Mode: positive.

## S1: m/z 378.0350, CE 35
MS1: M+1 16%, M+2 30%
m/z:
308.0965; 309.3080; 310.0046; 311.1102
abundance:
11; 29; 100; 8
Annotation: Likely inorganic or metal-containing ion. A better scan would help confirm this. Estimated probability 0.78. tR 38.1 min.

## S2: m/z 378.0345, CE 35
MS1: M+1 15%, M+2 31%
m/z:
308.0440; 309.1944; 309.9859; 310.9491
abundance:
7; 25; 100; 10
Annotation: Likely inorganic or metal-containing ion. Estimated probability 0.65. tR 37.9 min.

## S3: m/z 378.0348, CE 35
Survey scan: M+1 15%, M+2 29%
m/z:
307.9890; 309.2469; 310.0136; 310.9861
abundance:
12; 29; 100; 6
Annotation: Likely inorganic or metal-containing ion. A better scan would help confirm this. Estimated probability 0.78. tR 38.1 min.

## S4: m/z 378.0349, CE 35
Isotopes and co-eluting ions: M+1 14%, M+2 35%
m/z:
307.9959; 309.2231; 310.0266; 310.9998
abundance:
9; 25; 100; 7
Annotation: Likely inorganic or metal-containing ion. A better scan would help confirm this. Estimated probability 0.78. tR 38.1 min.

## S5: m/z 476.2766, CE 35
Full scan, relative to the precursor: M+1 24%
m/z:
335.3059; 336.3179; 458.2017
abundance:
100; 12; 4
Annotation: Best ion formula, uncertain: C23H43NO7P+. A better scan would help confirm this. tR 37.9 min.

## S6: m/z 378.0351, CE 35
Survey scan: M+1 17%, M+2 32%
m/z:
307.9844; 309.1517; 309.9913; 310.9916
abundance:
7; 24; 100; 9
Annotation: Likely inorganic or metal-containing ion. A better scan would help confirm this. Estimated probability 0.78. tR 38.0 min.

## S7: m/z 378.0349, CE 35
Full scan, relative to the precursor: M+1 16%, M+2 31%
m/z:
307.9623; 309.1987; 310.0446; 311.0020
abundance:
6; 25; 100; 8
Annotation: Likely inorganic or metal-containing ion. A better scan would help confirm this. Estimated probability 0.78. tR 38.0 min.

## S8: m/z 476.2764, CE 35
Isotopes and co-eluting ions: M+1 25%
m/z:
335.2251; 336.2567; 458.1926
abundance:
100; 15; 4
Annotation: Tentatively the lipid LPE 18:3 (C23H42NO7P, [M+H]+). A better scan would help confirm this. Estimated probability 0.67. tR 37.9 min.

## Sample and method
Listed for the study as a whole: Jatropha curcas, blank sample
Instrument: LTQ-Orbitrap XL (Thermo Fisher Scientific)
Sample metadata: dev stage: stage 1 (female flower-buds); isolate: KDRI2022_SE15_JC0001; organism: Jatropha curcas
Title: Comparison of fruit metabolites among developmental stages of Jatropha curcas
